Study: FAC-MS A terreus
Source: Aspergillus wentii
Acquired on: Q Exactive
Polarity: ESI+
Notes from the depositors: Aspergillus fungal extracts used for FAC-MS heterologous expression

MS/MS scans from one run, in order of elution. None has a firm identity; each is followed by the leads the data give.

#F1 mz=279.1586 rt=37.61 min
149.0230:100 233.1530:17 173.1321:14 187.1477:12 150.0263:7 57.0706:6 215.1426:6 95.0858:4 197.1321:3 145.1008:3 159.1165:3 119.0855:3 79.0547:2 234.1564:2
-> Low-mass fragments fit 173.1321 C13H17+. No formula scored well. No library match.

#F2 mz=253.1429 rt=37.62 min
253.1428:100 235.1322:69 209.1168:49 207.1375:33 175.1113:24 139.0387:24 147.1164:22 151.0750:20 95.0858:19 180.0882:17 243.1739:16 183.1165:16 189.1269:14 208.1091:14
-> Low-mass fragments fit 151.0750 C9H11O2+, 147.1164 C11H15+, 139.0387 C7H7O3+, 95.0858 C7H11+. No formula scored well. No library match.

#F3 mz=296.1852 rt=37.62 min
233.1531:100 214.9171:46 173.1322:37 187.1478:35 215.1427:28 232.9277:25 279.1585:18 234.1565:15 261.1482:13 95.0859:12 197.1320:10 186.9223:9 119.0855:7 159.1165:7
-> Low-mass fragments fit 173.1322 C13H17+, 159.1165 C12H15+, 119.0855 C9H11+, 95.0859 C7H11+. No formula scored well. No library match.
